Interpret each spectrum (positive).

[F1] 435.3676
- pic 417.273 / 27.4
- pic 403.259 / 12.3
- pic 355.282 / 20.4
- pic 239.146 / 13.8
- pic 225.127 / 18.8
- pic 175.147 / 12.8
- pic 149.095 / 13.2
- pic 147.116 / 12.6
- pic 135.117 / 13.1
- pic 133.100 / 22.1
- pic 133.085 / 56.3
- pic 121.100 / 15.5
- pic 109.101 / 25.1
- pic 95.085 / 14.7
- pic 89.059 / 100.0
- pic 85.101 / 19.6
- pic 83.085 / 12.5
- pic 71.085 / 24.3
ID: C24H51O6+; most likely C24H50O6 as [M+H]+. No structure assigned. Eluted at 10.7 min.
Peak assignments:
- 71.085: C5H11+
- 83.085: C6H11+
- 85.101: C6H13+
- 95.085: C7H11+
- 109.101: C8H13+
- 121.100: C9H13+
- 133.100: C10H13+
- 135.117: C10H15+
- 147.116: C11H15+
- 149.095: C10H13O+
- 175.147: C13H19+
- 355.282: C21H39O4+
Candidates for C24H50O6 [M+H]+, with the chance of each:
- CCCCCCCCCCCCCCOCCOCCOCCOCCOCCO, p=0.38
- CCCCCCCCCCCCC(OCCOCCOCCOCCO)C(C)(C)O, p=0.05
- CCCCCCCCCCOCCOCCOCCOCCOCCOCCCC, p=0.04
- 2-[2-(3-hexadecylperoxy-2-methoxypropoxy)ethoxy]ethanol, CCCCCCCCCCCCCCCCOOCC(COCCOCCO)OC, p=0.04
- CCCCCCCCOCCOCCOCCOCCOCCOCCCCCC, p=0.03
- none of these, p=0.46

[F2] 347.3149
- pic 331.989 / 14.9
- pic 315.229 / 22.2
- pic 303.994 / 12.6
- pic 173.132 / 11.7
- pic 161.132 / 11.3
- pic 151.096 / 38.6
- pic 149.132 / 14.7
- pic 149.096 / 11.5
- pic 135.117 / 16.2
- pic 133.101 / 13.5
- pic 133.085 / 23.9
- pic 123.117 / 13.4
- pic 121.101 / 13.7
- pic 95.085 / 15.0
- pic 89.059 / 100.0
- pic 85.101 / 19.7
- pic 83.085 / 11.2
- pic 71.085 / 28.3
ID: C20H43O4+; most likely C20H42O4 as [M+H]+. No structure assigned. Eluted at 10.7 min.
Peak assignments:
- 71.085: C5H11+
- 83.085: C6H11+
- 85.101: C6H13+
- 95.085: C7H11+
- 121.101: C9H13+
- 123.117: C9H15+
- 133.101: C10H13+
- 135.117: C10H15+
- 149.132: C11H17+
- 151.096: C6H15O4+
- 161.132: C12H17+
Candidates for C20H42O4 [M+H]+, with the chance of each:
- 2-[2-(2-tetradecoxyethoxy)ethoxy]ethanol, CCCCCCCCCCCCCCOCCOCCOCCO, p=0.30
- 2-[2-(2-tetradecan-5-yloxyethoxy)ethoxy]ethanol, CCCCCCCCCC(CCCC)OCCOCCOCCO, p=0.07
- 2-[2-(2-tetradecan-7-yloxyethoxy)ethoxy]ethanol, CCCCCCCC(CCCCCC)OCCOCCOCCO, p=0.06
- 2-[2-(2-tetradecan-4-yloxyethoxy)ethoxy]ethanol, CCCCCCCCCCC(CCC)OCCOCCOCCO, p=0.05
- 1-[2-[2-(2-hexoxyethoxy)ethoxy]ethoxy]octane, CCCCCCCCOCCOCCOCCOCCCCCC, p=0.05
- none of these, p=0.47

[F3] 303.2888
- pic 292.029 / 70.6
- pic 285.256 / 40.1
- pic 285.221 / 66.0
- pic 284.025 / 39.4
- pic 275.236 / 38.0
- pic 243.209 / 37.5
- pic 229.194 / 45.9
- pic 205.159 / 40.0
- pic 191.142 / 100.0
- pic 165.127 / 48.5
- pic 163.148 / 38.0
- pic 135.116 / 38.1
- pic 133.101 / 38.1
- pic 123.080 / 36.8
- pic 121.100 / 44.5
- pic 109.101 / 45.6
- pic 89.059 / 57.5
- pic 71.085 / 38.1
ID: Tentative composition C18H39O3+. The call may need more than this one scan. Eluted at 10.8 min.

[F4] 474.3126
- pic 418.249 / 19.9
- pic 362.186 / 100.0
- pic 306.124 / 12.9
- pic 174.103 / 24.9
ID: Tentative composition C28H45NO3P+. Likely class: Benzene and substituted derivatives. Eluted at 10.8 min.
Peak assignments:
- 306.124: C16H21NO3P+
- 362.186: C20H29NO3P+
- 418.249: C24H37NO3P+
Candidates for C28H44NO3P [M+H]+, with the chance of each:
- CC(C)(C)c1ccc(OP(N)(=O)Oc2ccc(C(C)(C)C)cc2C(C)(C)C)c(C(C)(C)C)c1 (in silico), p=0.18
- none of these, p=0.82

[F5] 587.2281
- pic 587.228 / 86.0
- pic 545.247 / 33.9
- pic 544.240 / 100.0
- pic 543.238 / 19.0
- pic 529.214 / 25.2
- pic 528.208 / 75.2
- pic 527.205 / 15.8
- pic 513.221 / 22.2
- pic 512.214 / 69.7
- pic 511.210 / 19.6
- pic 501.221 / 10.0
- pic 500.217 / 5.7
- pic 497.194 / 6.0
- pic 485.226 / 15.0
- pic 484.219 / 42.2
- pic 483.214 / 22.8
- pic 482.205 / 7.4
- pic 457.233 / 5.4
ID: Precursor loses CO2 to 543.238, C2H4O2 to 527.205. No formula scored well. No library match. Eluted at 10.8 min.

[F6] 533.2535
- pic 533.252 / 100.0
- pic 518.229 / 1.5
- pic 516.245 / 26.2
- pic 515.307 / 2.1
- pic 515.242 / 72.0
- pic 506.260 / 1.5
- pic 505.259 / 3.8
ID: Tentative composition C33H33N4O3+. Eluted at 10.8 min.
Peak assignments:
- 505.259: C32H33N4O2+
- 515.242: C33H31N4O2+
- 533.252: precursor

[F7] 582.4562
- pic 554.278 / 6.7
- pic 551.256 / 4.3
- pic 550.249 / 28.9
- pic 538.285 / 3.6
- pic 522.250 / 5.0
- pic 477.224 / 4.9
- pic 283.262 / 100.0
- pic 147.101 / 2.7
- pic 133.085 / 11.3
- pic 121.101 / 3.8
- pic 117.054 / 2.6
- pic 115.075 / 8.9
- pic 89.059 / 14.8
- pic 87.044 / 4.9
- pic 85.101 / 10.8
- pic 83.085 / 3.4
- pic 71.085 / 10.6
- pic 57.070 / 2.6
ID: C30H64NO9+; most likely C30H60O9 as [M+NH4]+. No structure assigned. A better scan would help confirm this. Eluted at 10.8 min.
Peak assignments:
- 71.085: C5H11+
- 85.101: C6H13+
- 87.044: C4H7O2+
- 89.059: C4H9O2+
- 115.075: C6H11O2+
- 133.085: C6H13O3+
- 283.262: C18H35O2+
Candidates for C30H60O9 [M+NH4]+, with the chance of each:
- CCCCCCCCCCCCCCCC(=O)OCCOCCOCCOCCOCCOCCOCCO, p=0.42
- none of these, p=0.58

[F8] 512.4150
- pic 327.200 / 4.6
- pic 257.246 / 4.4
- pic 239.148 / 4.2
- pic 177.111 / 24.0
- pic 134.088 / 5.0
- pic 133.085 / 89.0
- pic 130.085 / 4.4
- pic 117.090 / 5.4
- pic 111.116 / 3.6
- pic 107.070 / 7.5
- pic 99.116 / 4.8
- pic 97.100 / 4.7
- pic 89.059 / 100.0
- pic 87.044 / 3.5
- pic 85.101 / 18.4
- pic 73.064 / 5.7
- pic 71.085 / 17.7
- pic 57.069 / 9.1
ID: [M+NH4]+ of C26H54O8; a weak lead is Dodecylheptaglycol, CCCCCCCCCCCCOCCOCCOCCOCCOCCOCCOCCO or something close to it. Eluted at 10.9 min.
Peak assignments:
- 57.069: C4H9+
- 71.085: C5H11+
- 73.064: C4H9O+
- 85.101: C6H13+
- 89.059: C4H9O2+
- 97.100: C7H13+
- 99.116: C7H15+
- 107.070: C4H11O3+
- 117.090: C6H13O2+
- 133.085: C6H13O3+
- 177.111: C8H17O4+
- 239.148: C10H23O6+
- 257.246: C16H33O2+
- 327.200: C14H31O8+
Candidates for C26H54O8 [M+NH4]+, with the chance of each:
- Dodecylheptaglycol, CCCCCCCCCCCCOCCOCCOCCOCCOCCOCCOCCO, p=0.68
- none of these, p=0.32

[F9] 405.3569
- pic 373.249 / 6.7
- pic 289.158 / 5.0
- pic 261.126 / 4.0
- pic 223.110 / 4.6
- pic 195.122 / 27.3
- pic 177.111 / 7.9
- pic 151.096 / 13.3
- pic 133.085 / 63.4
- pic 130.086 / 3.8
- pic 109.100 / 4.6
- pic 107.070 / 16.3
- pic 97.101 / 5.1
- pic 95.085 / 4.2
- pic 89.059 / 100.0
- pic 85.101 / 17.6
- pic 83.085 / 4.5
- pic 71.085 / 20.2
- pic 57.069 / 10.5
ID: [M+H]+ of C23H48O5; a weak lead is 2-[2-[2-(2-pentadecoxyethoxy)ethoxy]ethoxy]ethanol, CCCCCCCCCCCCCCCOCCOCCOCCOCCO or something close to it. Likely class: Organooxygen compounds. Eluted at 11.0 min.
Peak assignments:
- 57.069: C4H9+
- 71.085: C5H11+
- 83.085: C6H11+
- 85.101: C6H13+
- 95.085: C7H11+
- 97.101: C7H13+
- 107.070: C4H11O3+
- 109.100: C8H13+
- 151.096: C6H15O4+
- 195.122: C8H19O5+
Candidates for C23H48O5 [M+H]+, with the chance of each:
- 2-[2-[2-(2-pentadecoxyethoxy)ethoxy]ethoxy]ethanol, CCCCCCCCCCCCCCCOCCOCCOCCOCCO, p=0.67
- none of these, p=0.33

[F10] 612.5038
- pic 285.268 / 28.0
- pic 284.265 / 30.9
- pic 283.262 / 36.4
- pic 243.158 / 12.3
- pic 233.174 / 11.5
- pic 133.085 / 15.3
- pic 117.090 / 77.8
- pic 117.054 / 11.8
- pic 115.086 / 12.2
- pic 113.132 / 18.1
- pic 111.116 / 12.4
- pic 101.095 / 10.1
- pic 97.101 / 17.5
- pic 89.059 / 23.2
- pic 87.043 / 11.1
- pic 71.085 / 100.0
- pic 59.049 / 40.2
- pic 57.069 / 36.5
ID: C32H70NO9+; most likely C32H66O9 as [M+NH4]+. No structure assigned. Likely class: Organooxygen compounds. Eluted at 11.0 min.
Peak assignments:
- 57.069: C4H9+
- 59.049: C3H7O+
- 71.085: C5H11+
- 87.043: C4H7O2+
- 97.101: C7H13+
- 101.095: C6H13O+
- 111.116: C8H15+
- 113.132: C8H17+
- 117.054: C5H9O3+
- 117.090: C6H13O2+
- 233.174: C12H25O4+
- 243.158: C13H23O4+
- 283.262: C18H35O2+
Candidates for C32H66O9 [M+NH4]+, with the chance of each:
- CCCCCCCCCCCCOCC(C)OCC(C)OCC(C)OCC(C)OCCOCCOCCOCCO, p=0.07
- CCCCCCCCOCC(C)OCC(C)OCC(C)OCC(C)OCC(C)OCC(C)OCC(C)OCC(C)O (in silico), p=0.05
- CCCCCCCCCCCCCCCCOCCOCCOCCOCCOCCOCCOCCOCCO, p=0.04
- none of these, p=0.84

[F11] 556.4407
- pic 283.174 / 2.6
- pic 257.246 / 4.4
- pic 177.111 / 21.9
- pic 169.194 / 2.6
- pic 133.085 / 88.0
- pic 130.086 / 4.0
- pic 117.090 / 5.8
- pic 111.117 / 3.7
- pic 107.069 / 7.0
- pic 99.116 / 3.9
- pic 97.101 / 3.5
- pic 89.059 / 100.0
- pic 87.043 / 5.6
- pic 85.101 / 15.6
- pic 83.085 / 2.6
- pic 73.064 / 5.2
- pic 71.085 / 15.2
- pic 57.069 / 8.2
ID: [M+NH4]+ of C28H58O9; a weak lead is Octaethylene glycol monododecyl ether, CCCCCCCCCCCCOCCOCCOCCOCCOCCOCCOCCOCCO or something close to it. Eluted at 11.0 min.
Peak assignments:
- 57.069: C4H9+
- 71.085: C5H11+
- 73.064: C4H9O+
- 85.101: C6H13+
- 87.043: C4H7O2+
- 89.059: C4H9O2+
- 107.069: C4H11O3+
- 117.090: C6H13O2+
- 133.085: C6H13O3+
- 177.111: C8H17O4+
- 257.246: C16H33O2+
Candidates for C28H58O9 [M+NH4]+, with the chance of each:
- Octaethylene glycol monododecyl ether, CCCCCCCCCCCCOCCOCCOCCOCCOCCOCCOCCOCCO, p=0.57
- none of these, p=0.43

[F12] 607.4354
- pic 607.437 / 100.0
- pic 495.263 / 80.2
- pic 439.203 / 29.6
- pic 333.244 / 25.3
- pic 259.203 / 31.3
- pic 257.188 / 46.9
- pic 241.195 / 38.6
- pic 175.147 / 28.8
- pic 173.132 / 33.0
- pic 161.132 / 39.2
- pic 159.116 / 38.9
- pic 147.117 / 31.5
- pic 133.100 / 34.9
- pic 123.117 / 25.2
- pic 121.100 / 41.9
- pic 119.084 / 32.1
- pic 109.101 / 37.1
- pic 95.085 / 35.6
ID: Fragments with one fitting formula: 173.132 C13H17+, 161.132 C12H17+, 159.116 C12H15+, 147.117 C11H15+, 133.100 C10H13+, 123.117 C9H15+, 121.100 C9H13+, 109.101 C8H13+, 95.085 C7H11+. No formula scored well. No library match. Eluted at 11.0 min.

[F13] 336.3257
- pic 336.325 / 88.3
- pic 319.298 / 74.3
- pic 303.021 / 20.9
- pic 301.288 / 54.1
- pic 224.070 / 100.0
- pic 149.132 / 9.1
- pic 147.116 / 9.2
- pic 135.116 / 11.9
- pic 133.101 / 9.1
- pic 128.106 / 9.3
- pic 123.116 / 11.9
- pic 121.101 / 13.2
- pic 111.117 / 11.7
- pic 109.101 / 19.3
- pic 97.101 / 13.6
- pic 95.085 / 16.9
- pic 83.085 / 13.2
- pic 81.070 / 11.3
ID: The ion is C22H42NO+. Eluted at 11.0 min.
Peak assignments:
- 81.070: C6H9+
- 83.085: C6H11+
- 95.085: C7H11+
- 97.101: C7H13+
- 109.101: C8H13+
- 111.117: C8H15+
- 121.101: C9H13+
- 123.116: C9H15+
- 128.106: C7H14NO+
- 133.101: C10H13+
- 135.116: C10H15+
- 147.116: C11H15+
- 149.132: C11H17+
- 301.288: C22H37+
- 319.298: C22H39O+
- 336.325: precursor

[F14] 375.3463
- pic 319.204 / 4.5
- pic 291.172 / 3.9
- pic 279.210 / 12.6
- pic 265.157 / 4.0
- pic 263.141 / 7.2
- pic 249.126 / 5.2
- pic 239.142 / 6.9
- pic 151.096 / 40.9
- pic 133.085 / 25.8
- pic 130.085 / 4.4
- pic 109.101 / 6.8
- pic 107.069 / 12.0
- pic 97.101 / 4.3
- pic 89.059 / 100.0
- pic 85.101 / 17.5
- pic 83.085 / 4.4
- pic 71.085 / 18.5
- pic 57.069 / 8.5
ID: [M+H]+ of C22H46O4; a weak lead is 2-[2-(2-hexadecoxyethoxy)ethoxy]ethanol, CCCCCCCCCCCCCCCCOCCOCCOCCO or something close to it. Eluted at 11.2 min.
Peak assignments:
- 57.069: C4H9+
- 71.085: C5H11+
- 83.085: C6H11+
- 85.101: C6H13+
- 97.101: C7H13+
- 107.069: C4H11O3+
- 109.101: C8H13+
- 151.096: C6H15O4+
Candidates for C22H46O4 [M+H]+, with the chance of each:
- 2-[2-(2-hexadecoxyethoxy)ethoxy]ethanol, CCCCCCCCCCCCCCCCOCCOCCOCCO, p=0.57
- none of these, p=0.43

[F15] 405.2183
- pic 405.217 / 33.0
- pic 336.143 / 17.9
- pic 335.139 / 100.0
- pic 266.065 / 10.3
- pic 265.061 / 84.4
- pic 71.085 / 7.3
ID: C23H34O4P+; most likely C23H33O4P as [M+H]+. No structure assigned. Likely class: Organic phosphoric acids and derivatives. Eluted at 11.2 min.
Peak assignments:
- 71.085: C5H11+
- 265.061: C13H14O4P+
- 335.139: C18H24O4P+
- 405.217: precursor
Candidates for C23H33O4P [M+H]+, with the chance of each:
- CCC(C)(C)c1ccc(OP(=O)(OC)Oc2ccc(C(C)(C)CC)cc2)cc1 (in silico), p=0.17
- none of these, p=0.83

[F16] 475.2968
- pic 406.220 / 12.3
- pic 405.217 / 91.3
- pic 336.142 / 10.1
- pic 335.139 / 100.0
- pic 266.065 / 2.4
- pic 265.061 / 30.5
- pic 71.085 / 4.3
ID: Tentative composition C28H44O4P+. Likely class: Organic phosphoric acids and derivatives. Eluted at 11.3 min.
Peak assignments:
- 71.085: C5H11+
- 265.061: C13H14O4P+
- 335.139: C18H24O4P+
- 405.217: C23H34O4P+

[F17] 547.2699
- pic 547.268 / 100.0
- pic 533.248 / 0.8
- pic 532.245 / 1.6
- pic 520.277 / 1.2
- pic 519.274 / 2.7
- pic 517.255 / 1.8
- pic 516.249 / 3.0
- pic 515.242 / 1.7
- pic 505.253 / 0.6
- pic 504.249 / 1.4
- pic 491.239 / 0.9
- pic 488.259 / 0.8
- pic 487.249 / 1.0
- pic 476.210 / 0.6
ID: Tentative composition C34H35N4O3+. Eluted at 11.3 min.
Peak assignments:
- 476.210: C34H26N3+
- 515.242: C33H31N4O2+
- 516.249: C33H32N4O2+•
- 519.274: C33H35N4O2+
- 532.245: C33H32N4O3+•
- 547.268: precursor
Candidates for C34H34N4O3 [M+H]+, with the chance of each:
- C=CC1=C(C)C2=NC1=CC1=NC(=CC3=C(C)C4=C(O)C5(OC)C(=O)CCC6C(=C5C4=N3)NC(=C2)C6C)C(CC)=C1C, p=0.45
- none of these, p=0.55

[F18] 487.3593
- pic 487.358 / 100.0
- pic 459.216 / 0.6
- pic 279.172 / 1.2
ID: The ion is C25H52NaO7+. This ion alone may not settle the call. Eluted at 11.3 min.

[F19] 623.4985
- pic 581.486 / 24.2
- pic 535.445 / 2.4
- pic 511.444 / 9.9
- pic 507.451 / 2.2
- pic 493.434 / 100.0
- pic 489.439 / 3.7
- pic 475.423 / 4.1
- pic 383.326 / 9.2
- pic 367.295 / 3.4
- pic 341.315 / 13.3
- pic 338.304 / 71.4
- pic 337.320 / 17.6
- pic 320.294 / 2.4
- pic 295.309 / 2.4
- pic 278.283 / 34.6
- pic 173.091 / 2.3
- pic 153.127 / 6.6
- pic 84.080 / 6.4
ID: Tentative composition C36H67N2O6+. Eluted at 11.4 min.
Peak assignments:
- 84.080: C5H10N+
- 153.127: C10H17O+
- 278.283: C19H36N+
- 337.320: C21H41N2O+
- 338.304: C21H40NO2+
- 341.315: C20H41N2O2+
- 383.326: C22H43N2O3+
- 475.423: C30H55N2O2+
- 493.434: C30H57N2O3+
- 511.444: C30H59N2O4+
- 581.486: C34H65N2O5+

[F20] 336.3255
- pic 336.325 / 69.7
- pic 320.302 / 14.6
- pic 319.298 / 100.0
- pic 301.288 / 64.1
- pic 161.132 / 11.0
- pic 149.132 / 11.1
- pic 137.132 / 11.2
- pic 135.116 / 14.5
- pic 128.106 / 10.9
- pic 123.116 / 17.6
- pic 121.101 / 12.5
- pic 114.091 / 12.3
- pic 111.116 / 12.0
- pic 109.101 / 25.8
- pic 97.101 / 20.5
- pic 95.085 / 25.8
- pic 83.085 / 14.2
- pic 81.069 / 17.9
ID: Tentatively the lipid FA 22:2 amide (C22H41NO, [M+H]+). Eluted at 11.4 min.
Peak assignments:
- 81.069: C6H9+
- 83.085: C6H11+
- 95.085: C7H11+
- 97.101: C7H13+
- 109.101: C8H13+
- 111.116: C8H15+
- 114.091: C6H12NO+
- 121.101: C9H13+
- 123.116: C9H15+
- 128.106: C7H14NO+
- 135.116: C10H15+
- 137.132: C10H17+
- 149.132: C11H17+
- 161.132: C12H17+
- 301.288: C22H37+
- 319.298: C22H39O+
- 336.325: precursor

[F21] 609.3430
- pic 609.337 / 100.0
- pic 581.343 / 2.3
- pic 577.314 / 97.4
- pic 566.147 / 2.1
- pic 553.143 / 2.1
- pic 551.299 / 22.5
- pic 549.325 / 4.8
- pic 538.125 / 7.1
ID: Tentative composition C37H45N4O4+. Eluted at 11.5 min.
Peak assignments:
- 551.299: C34H39N4O3+
- 577.314: C36H41N4O3+
- 609.337: precursor
Candidates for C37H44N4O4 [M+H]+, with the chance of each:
- C=Cc1c(C)c2cc3nc(c(C(C)C(=O)OC)c4nc(cc5[nH]c(cc1[nH]2)c(C)c5CC)C(C)=C4C)C(CCC(=O)OC)C3C, p=0.08
- CCc1c(C)c2cc3[nH]c(cc4nc(c(C)c5nc(cc1[nH]2)C(C)=C5CCC(=O)OC)C(CCC(=O)OC)=C4C)c(C)c3CC, p=0.08
- CCC1=C(C)c2cc3[nH]c(cc4[nH]c(cc5nc(c(C)c1n2)C(C)=C5CCC(=O)OC)c(CCC(=O)OC)c4C)c(C)c3CC, p=0.08
- CCn1c(-c2cccnc2C(C)OC)c2c3cc(ccc31)-c1cccc(c1)CC(N)C(=O)N1CCC(C1)C(=O)OCC(C)(C)C2, p=0.06
- CCC1=C(C)c2nc1cc1[nH]c(cc3[nH]c(cc4nc(c2C)C(C)=C4CCC(=O)OC)c(CCC(=O)OC)c3C)c(CC)c1C, p=0.04
- none of these, p=0.66

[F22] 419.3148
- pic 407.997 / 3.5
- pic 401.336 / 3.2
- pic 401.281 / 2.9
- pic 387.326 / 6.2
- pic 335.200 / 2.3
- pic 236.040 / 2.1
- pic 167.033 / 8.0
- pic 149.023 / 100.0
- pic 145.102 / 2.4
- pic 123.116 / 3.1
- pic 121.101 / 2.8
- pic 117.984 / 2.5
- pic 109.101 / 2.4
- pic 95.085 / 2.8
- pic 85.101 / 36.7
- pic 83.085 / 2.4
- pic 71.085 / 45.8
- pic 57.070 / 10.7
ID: Formula candidates: C26H43O4+ 0.82. Under C26H43O4+: fragment formulas: 167.033 C8H7O4+, 149.023 C8H5O3+, 85.101 C6H13+, 71.085 C5H11+, 57.070 C4H9+. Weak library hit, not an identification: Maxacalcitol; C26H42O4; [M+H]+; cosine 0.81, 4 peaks. Eluted at 11.5 min.

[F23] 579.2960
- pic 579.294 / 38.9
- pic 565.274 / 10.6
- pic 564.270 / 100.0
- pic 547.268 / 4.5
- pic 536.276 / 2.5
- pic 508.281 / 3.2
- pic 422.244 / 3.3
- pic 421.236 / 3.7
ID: C35H39N4O4+; most likely C35H38N4O4 as [M+H]+. No structure assigned. Eluted at 11.6 min.
Peak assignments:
- 547.268: C34H35N4O3+
- 564.270: C34H36N4O4+•
- 579.294: precursor
Candidates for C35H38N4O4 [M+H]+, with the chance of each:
- CCC1=C(C)C2=NC1=CC1=C(C)C3=C(O)CC(=C4NC(=C(C)C5=NC(=C2)C(C(C)=O)=C5C)C(C)C4CCC(=O)OC)C3=N1, p=0.14
- CCC(O)=C1C2=NC(=C1C)C=C1NC(=C3CC(=O)C4=C(C)C(=CC5=NC(=C2)C(C)=C5CC)N=C34)C(CCC(=O)OC)C1C, p=0.09
- none of these, p=0.77

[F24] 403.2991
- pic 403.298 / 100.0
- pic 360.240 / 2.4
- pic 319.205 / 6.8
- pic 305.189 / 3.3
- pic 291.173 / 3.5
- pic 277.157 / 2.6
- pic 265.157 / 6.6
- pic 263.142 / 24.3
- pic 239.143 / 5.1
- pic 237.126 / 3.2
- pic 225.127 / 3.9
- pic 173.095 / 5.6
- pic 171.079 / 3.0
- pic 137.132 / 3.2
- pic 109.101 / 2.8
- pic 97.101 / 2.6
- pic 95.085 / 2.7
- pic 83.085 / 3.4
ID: Formula candidates: C29H39O+ 0.67. Under C29H39O+: fragment formulas: 319.205 C23H27O+, 305.189 C22H25O+, 291.173 C21H23O+, 277.157 C20H21O+, 265.157 C19H21O+, 263.142 C19H19O+, 237.126 C17H17O+, 225.127 C16H17O+, 173.095 C12H13O+, 171.079 C12H11O+, 137.132 C10H17+, 109.101 C8H13+, 97.101 C7H13+, 95.085 C7H11+, 83.085 C6H11+. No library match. Eluted at 11.6 min.

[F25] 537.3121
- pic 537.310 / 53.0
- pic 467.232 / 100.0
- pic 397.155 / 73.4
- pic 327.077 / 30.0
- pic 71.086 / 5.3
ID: C33H46O4P+; most likely C33H45O4P as [M+H]+. No structure assigned. Likely class: Organic phosphoric acids and derivatives. Eluted at 11.6 min.
Peak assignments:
- 71.086: C5H11+
- 327.077: C18H16O4P+
- 397.155: C23H26O4P+
- 467.232: C28H36O4P+
- 537.310: precursor
Candidates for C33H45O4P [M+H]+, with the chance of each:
- tris[4-(2-methylbutan-2-yl)phenyl] phosphate, CCC(C)(C)c1ccc(OP(=O)(Oc2ccc(C(C)(C)CC)cc2)Oc2ccc(C(C)(C)CC)cc2)cc1, p=0.49
- tris[2-(2-methylbutan-2-yl)phenyl] phosphate, CCC(C)(C)c1ccccc1OP(=O)(Oc1ccccc1C(C)(C)CC)Oc1ccccc1C(C)(C)CC, p=0.05
- none of these, p=0.46

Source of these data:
Source given for the study: environmental samples
Instrument: LTQ Orbitrap Elite
Preparation in this study: Water extracted by PPL solid-phase extraction; aerosol collected on quartz fiber filters and extracted; LC-MS/MS in positive mode on LTQ Orbitrap Elite.
Site: Imperial Beach
Latitude and longitude as deposited: 32.58 N, 117.14 W
Setting: pier ocean water
Extract: PPL solid-phase extraction
Material: seawater or river water
Method: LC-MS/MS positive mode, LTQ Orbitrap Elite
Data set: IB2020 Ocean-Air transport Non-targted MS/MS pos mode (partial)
